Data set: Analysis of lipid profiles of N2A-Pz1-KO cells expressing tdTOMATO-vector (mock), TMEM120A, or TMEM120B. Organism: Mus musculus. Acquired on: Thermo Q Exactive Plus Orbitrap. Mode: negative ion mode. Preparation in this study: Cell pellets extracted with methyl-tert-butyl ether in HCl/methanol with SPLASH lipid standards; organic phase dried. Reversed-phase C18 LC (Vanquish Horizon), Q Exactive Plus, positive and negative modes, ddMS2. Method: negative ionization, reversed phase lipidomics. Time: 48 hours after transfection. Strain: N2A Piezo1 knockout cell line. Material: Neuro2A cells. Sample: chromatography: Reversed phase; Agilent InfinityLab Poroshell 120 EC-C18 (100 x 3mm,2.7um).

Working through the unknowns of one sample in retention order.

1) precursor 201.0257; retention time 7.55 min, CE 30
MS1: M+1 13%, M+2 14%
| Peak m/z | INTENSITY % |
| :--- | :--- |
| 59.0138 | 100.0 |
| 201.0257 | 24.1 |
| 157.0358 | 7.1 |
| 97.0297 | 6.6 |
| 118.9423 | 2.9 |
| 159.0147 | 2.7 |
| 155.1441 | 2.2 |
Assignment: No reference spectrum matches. Candidate ion formulas, none certain: C5H13O4S2-, score 0.19.

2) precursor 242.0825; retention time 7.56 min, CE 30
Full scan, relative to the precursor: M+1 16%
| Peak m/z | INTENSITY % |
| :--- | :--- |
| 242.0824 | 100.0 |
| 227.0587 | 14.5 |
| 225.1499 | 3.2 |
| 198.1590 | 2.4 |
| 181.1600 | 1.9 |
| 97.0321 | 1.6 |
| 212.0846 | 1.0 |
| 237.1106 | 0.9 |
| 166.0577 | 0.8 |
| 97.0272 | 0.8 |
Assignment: Likely formula C14H13NO3 ([M-H]-, ion C14H12NO3-).
Peak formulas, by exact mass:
227.0587 C13H9NO3-•
242.0824 C14H12NO3- precursor

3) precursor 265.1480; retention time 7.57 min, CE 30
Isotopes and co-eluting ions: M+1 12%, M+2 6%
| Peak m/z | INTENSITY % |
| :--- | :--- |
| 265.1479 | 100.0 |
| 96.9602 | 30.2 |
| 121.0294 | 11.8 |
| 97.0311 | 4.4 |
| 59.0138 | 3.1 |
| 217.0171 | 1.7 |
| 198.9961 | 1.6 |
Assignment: [M-H]- of C12H26O4S; probably Dodecyl sulfate, CCCCCCCCCCCCOS(=O)(=O)O or a near isomer. Class: Organic sulfuric acids and derivatives.
Chance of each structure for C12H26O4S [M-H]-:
Dodecyl sulfate, CCCCCCCCCCCCOS(=O)(=O)O (0.73)
none of these (0.27)
Peak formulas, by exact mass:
59.0138 C2H3O2-
96.9602 HO4S- (loss of C12H24)
265.1479 C12H25O4S- precursor

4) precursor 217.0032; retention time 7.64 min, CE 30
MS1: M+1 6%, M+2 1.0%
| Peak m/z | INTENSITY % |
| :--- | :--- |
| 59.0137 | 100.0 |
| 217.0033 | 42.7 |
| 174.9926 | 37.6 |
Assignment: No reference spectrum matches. Candidate ion formulas, none certain: C6H6N2O5P-, score 0.18. Losses from the precursor: C2H2O to 174.9926. By mass alone: 59.0137 C2H3O2-.

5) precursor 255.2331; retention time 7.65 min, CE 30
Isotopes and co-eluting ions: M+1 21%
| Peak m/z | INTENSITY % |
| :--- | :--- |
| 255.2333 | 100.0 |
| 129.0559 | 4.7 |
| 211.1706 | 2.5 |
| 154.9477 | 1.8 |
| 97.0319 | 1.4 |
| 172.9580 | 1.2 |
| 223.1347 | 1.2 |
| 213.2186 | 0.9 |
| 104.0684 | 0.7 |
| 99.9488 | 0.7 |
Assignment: Best ion formula, uncertain: C16H31O2-. A better scan would help confirm this.

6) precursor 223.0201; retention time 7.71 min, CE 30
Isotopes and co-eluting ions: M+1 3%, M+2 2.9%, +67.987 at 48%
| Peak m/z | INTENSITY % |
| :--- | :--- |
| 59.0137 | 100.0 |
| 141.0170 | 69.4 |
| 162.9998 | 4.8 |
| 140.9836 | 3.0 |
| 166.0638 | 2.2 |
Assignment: Reads as salt cluster ion (C6H9O6Na2-).

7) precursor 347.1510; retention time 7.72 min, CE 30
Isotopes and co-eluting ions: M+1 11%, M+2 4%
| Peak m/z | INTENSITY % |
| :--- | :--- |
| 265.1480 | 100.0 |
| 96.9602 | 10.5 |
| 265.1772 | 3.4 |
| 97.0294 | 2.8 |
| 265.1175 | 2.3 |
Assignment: Likely formula C13H28O4S ([M-H+HCOONa]-, ion C14H28NaO6S-). This ion alone may not settle the call.
Peak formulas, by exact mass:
96.9602 HO4S-
265.1480 C12H25O4S- (loss of C2H3NaO2)

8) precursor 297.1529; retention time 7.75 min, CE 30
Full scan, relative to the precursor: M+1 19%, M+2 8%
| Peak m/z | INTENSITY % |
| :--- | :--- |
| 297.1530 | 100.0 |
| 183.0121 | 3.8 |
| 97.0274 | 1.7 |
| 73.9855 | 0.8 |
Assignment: Likely formula C16H26O3S ([M-H]-, ion C16H25O3S-). Class: Benzene and substituted derivatives. A better scan would help confirm this.
Chance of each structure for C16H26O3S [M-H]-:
4-decan-2-ylbenzenesulfonic acid, CCCCCCCCC(C)c1ccc(S(=O)(=O)O)cc1 (0.16)
4-decan-3-ylbenzenesulfonic acid, CCCCCCCC(CC)c1ccc(S(=O)(=O)O)cc1 (0.06)
C10-LAS, CCCCCCC(CCC)c1ccc(S(=O)(=O)O)cc1 (0.04)
4-decan-5-ylbenzenesulfonic acid, CCCCCC(CCCC)c1ccc(S(=O)(=O)O)cc1 (0.03)
none of these (0.71)
Peak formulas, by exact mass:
183.0121 C8H7O3S- (loss of C8H18)
297.1530 C16H25O3S- precursor

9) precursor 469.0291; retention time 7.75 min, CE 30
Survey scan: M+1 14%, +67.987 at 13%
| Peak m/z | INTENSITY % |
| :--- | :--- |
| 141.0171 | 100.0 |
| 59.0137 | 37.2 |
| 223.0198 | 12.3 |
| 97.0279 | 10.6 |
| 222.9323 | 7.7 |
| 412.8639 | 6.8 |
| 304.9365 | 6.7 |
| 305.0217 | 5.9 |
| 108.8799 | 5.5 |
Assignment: Reads as salt cluster ion (C12H18O12Na5-).

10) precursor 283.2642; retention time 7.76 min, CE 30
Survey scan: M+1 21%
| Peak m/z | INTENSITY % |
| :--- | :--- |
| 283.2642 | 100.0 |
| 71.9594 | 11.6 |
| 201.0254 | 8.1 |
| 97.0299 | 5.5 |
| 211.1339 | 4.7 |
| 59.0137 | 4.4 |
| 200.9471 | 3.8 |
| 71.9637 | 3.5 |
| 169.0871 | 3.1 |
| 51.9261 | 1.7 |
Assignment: Best ion formula, uncertain: C18H35O2-.

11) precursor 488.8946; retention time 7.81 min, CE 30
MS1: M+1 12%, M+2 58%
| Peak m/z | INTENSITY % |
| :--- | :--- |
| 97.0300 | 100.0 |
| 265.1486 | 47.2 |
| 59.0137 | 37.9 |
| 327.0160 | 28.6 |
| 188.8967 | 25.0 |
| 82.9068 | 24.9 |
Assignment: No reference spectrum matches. No formula scored well. By mass alone: 97.0300 C5H5O2-, 59.0137 C2H3O2-.

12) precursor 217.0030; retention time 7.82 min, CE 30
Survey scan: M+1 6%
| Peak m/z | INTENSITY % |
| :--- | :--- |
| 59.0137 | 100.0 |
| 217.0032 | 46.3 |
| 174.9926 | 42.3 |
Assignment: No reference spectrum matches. Candidate ion formulas, none certain: C6H6N2O5P-, score 0.18. Losses from the precursor: C2H2O to 174.9926. By mass alone: 59.0137 C2H3O2-.

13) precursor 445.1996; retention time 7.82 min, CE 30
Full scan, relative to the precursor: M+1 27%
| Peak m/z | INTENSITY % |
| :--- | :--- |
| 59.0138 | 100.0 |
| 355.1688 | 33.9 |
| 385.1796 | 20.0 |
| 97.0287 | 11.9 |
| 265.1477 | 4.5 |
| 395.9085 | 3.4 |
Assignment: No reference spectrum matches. Candidate ion formulas, none certain: C23H29N2O7-, score 0.53. If right, neutral C23H30N2O7, [M-H]-. If C23H29N2O7-: peaks explained: 385.1796 C21H25N2O5-, 355.1688 C20H23N2O4-, 97.0287 C5H5O2-, 59.0138 C2H3O2-. Losses from the precursor: C2H4O2 to 385.1796.

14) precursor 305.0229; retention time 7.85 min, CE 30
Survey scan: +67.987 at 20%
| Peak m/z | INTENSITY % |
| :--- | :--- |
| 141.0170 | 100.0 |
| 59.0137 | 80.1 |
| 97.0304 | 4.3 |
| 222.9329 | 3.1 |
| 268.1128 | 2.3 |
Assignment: Reads as salt cluster ion (C8H12O8Na3-).

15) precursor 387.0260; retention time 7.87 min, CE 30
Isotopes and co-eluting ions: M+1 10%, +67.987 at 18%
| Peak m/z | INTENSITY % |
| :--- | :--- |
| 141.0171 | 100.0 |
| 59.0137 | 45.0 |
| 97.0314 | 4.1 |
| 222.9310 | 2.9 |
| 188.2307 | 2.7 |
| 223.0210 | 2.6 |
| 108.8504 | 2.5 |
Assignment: Reads as salt cluster ion (C10H15O10Na4-).
